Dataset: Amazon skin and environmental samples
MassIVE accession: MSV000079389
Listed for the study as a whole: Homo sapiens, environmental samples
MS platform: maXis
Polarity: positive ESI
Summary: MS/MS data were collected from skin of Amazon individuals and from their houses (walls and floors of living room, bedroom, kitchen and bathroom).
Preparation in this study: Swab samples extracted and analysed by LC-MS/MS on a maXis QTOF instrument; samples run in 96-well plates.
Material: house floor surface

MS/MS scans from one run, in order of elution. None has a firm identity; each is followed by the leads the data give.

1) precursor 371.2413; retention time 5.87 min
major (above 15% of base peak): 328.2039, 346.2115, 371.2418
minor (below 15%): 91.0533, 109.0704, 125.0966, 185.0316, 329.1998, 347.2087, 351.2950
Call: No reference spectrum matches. Formula: undetermined. By mass alone: 125.0966 C8H13O+.

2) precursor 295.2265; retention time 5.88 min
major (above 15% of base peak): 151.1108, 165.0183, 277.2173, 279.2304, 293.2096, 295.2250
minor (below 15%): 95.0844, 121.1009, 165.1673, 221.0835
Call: Composition C18H31O3+; not identified further.

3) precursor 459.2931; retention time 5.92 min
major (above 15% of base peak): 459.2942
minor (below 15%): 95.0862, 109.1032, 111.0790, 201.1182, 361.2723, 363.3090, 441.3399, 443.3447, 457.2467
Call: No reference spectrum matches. Formula: undetermined. By mass alone: 95.0862 C7H11+.

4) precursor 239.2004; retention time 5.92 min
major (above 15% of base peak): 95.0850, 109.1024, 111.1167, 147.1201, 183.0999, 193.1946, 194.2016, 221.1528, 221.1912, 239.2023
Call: Composition C15H27O2+; not identified further. Some main peaks are unassigned, so the spectrum may be mixed.

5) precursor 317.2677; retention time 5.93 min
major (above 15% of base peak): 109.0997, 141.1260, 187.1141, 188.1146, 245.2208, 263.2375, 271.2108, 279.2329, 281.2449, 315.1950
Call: Best ion formula, uncertain: C18H37O4+. A better scan would help confirm this.

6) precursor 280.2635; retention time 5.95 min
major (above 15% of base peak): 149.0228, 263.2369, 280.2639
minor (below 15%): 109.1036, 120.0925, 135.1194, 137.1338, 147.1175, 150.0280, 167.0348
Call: Best ion formula, uncertain: C18H34NO+. Some main peaks are unassigned, so the spectrum may be mixed.

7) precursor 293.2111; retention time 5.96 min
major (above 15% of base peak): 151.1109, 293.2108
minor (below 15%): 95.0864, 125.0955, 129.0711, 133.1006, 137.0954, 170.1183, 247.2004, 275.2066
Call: Composition C18H29O3+; not identified further.

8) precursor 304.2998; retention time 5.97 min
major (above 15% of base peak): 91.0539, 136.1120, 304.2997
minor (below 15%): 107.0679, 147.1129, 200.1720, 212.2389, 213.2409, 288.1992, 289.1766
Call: Composition C21H38N+; not identified further.

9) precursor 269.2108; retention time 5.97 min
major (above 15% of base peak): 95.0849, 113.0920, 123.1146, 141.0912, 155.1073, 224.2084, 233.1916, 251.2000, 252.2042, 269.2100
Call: Composition C16H29O3+; not identified further.

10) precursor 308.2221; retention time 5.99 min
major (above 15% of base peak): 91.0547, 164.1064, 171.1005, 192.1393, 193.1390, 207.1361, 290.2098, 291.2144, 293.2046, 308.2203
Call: C18H30NO3+; most likely C18H29NO3 as [M+H]+. No structure assigned.

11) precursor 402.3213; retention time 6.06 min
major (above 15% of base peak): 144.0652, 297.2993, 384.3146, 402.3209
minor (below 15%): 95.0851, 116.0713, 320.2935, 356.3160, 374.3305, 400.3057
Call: Best ion formula, uncertain: C22H44NO5+.

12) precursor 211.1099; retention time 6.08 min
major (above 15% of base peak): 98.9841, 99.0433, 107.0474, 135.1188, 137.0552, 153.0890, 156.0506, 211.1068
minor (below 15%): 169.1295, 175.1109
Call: Best ion formula, uncertain: C8H20O4P+. May be an in-source fragment.

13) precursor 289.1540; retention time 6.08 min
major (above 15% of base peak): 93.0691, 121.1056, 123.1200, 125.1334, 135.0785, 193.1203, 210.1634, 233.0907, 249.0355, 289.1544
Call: Composition C12H27NaO4P+; not identified further. Another ion of the same compound would help confirm this.

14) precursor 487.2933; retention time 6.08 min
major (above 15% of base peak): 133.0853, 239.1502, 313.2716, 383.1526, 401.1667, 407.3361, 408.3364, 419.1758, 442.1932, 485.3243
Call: Composition C22H47O9S+; not identified further. A better scan would help confirm this.

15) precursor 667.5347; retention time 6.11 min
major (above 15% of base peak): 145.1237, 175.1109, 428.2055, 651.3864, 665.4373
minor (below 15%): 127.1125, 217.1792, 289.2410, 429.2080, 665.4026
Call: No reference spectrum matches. Formula: undetermined. By mass alone: 127.1125 C8H15O+.

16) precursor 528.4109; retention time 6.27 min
major (above 15% of base peak): 133.0862 [C6H13O3+], 511.3849 [C26H55O9+ (NH3 lost)], 528.4105 [C26H58NO9+ (precursor)]
minor (below 15%): 89.0602 [C4H9O2+], 177.1107, 185.1901 [C12H25O+], 229.2140, 371.2321, 512.3867, 513.3898
Call: Best ion formula, uncertain: C26H58NO9+. A better scan would help confirm this.
Chance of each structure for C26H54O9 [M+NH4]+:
  CCCCCCCCCCOCCOCCOCCOCCOCCOCCOCCOCCO 0.32
  something else 0.68

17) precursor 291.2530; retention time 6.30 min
major (above 15% of base peak): 85.1019 [C6H13+], 89.0599, 107.0707 [C4H11O3+], 133.0871, 151.0969 [C6H15O4+], 291.2495
minor (below 15%): 79.0560, 141.1650, 152.0989, 179.1110
Call: C16H35O4+; most likely C16H34O4 as [M+H]+. No structure assigned. Class: Organooxygen compounds.
Chance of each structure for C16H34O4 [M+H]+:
  2-[2-(2-decoxyethoxy)ethoxy]ethanol, CCCCCCCCCCOCCOCCOCCO 0.30
  2-[2-[2-(2-methylnonoxy)ethoxy]ethoxy]ethanol, CCCCCCCC(C)COCCOCCOCCO 0.07
  2-[2-[2-(3-methylnonoxy)ethoxy]ethoxy]ethanol, CCCCCCC(C)CCOCCOCCOCCO 0.06
  2-[2-[2-(6-methylnonoxy)ethoxy]ethoxy]ethanol, CCCC(C)CCCCCOCCOCCOCCO 0.04
  2-[2-[2-(2-ethyloctoxy)ethoxy]ethoxy]ethanol, CCCCCCC(CC)COCCOCCOCCO 0.04
  something else 0.49

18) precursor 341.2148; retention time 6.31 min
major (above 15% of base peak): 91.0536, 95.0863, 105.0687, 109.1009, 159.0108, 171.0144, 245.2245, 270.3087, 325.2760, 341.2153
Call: Best ion formula, uncertain: C19H33O3S+.

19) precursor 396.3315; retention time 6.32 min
major (above 15% of base peak): 89.0599 [C4H9O2+], 133.0850 [C6H13O3+], 239.1485 [C10H23O6+], 379.3042 [C20H43O6+ (NH3 lost)], 380.3080
minor (below 15%): 183.1403, 240.1458 [C9H22NO6+], 335.2763, 377.2999, 396.3297 [C20H46NO6+ (precursor)]
Call: C20H46NO6+; most likely C20H42O6 as [M+NH4]+. No structure assigned. Class: Organooxygen compounds. A better scan would help confirm this.
Chance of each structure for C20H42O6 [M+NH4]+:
  2-[2-[2-[2-(2-decoxyethoxy)ethoxy]ethoxy]ethoxy]ethanol, CCCCCCCCCCOCCOCCOCCOCCOCCO 0.28
  CC(C)CCCCCCCOCCOCCOCCOCCOCCO 0.09
  CCCCCCC(C)CCOCCOCCOCCOCCOCCO 0.04
  CCCCC(C)CCCCOCCOCCOCCOCCOCCO 0.04
  CCCCCCCC(C)COCCOCCOCCOCCOCCO 0.04
  something else 0.51

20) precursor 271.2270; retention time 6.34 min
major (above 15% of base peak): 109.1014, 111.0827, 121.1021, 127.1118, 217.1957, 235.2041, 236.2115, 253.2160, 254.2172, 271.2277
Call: Composition C16H31O3+; not identified further.

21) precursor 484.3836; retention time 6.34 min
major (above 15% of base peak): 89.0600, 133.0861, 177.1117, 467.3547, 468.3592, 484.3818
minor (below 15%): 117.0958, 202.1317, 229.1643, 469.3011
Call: Best ion formula, uncertain: C24H54NO8+. A better scan would help confirm this.

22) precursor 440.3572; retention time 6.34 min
major (above 15% of base peak): 89.0585, 133.0863 [C6H13O3+], 177.1120 [C8H17O4+], 229.2177 [C14H29O2+], 423.3316 [C22H47O7+ (NH3 lost)], 424.3328, 440.3575
minor (below 15%): 185.1900 [C12H25O+], 283.1773, 421.3398
Call: Best ion formula, uncertain: C22H50NO7+.
Chance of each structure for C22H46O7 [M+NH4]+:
  CCCCCCCCCCOCCOCCOCCOCCOCCOCCO 0.45
  something else 0.55

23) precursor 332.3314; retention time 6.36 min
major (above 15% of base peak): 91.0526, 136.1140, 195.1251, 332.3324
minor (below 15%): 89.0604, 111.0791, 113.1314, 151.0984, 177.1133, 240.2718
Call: Best ion formula, uncertain: C23H42N+. Some main peaks are unassigned, so the spectrum may be mixed.

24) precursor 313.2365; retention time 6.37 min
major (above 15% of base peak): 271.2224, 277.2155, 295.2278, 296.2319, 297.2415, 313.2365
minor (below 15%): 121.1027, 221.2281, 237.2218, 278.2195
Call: Best ion formula, uncertain: C16H34NaO4+. Another ion of the same compound would help confirm this.

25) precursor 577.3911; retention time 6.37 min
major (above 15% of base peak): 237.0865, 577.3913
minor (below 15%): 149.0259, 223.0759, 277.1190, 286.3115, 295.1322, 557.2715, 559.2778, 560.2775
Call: Best ion formula, uncertain: C28H58NaO10+. Another ion of the same compound would help confirm this.

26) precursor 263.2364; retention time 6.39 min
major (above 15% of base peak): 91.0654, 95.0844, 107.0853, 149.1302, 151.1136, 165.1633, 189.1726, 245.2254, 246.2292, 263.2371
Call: Best ion formula, uncertain: C18H31O+. Some main peaks are unassigned, so the spectrum may be mixed.

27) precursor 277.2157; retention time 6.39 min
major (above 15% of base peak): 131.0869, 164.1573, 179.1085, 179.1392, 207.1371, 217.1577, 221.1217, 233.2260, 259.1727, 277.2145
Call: Best ion formula, uncertain: C18H29O2+. Some main peaks are unassigned, so the spectrum may be mixed.

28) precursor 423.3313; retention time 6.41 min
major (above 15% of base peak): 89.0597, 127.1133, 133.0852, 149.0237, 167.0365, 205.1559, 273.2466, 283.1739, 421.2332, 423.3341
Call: Best ion formula, uncertain: C22H47O7+. A better scan would help confirm this. Some main peaks are unassigned, so the spectrum may be mixed.

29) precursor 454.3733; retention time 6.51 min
major (above 15% of base peak): 89.0593 [C4H9O2+], 133.0853 [C6H13O3+], 166.0885, 177.1117 [C8H17O4+], 211.1497, 231.1366, 283.1749 [C12H27O7+], 437.3475 [C23H49O7+ (NH3 lost)], 438.3535, 454.3736 [C23H52NO7+ (precursor)]
Call: Best ion formula, uncertain: C23H52NO7+.
Chance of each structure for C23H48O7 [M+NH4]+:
  CCCCCCCCCCCOCCOCCOCCOCCOCCOCCO 0.12
  CCCCCCC(CCCC)OCCOCCOCCOCCOCCOCCO 0.04
  something else 0.84

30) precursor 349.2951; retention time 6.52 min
major (above 15% of base peak): 133.0854, 195.1234 [C8H19O5+]
minor (below 15%): 89.0608, 107.0682, 134.0900, 151.0964 [C6H15O4+], 177.1117, 196.1248, 333.2846, 349.2900
Call: C19H41O5+; most likely C19H40O5 as [M+H]+. No structure assigned. A better scan would help confirm this.
Chance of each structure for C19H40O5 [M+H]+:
  2-[2-[2-(2-undecoxyethoxy)ethoxy]ethoxy]ethanol, CCCCCCCCCCCOCCOCCOCCOCCO 0.30
  2-[2-[2-[2-(3-methyldecoxy)ethoxy]ethoxy]ethoxy]ethanol, CCCCCCCC(C)CCOCCOCCOCCOCCO 0.06
  2-[2-[2-[2-(2-methyldecoxy)ethoxy]ethoxy]ethoxy]ethanol, CCCCCCCCC(C)COCCOCCOCCOCCO 0.04
  2-[2-[2-(2-undecan-5-yloxyethoxy)ethoxy]ethoxy]ethanol, CCCCCCC(CCCC)OCCOCCOCCOCCO 0.03
  2-[2-[2-[2-(4-methyldecoxy)ethoxy]ethoxy]ethoxy]ethanol, CCCCCCC(C)CCCOCCOCCOCCOCCO 0.03
  something else 0.54

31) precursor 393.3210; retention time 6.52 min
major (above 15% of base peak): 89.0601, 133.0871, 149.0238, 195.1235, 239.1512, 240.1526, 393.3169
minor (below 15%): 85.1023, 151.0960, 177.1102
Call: Composition C21H45O6+; not identified further. A better scan would help confirm this.

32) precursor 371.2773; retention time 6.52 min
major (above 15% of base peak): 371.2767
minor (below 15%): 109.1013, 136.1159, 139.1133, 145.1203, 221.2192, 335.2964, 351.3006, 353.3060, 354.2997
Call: Best ion formula, uncertain: C19H40NaO5+. Another ion of the same compound would help confirm this.

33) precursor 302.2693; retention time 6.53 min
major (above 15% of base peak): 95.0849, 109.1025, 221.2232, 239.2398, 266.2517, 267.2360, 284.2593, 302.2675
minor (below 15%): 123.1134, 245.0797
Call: Best ion formula, uncertain: C17H36NO3+.

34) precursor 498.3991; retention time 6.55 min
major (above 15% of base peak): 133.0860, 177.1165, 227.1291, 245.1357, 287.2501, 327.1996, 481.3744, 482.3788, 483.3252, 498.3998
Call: Best ion formula, uncertain: C25H56NO8+. A better scan would help confirm this.
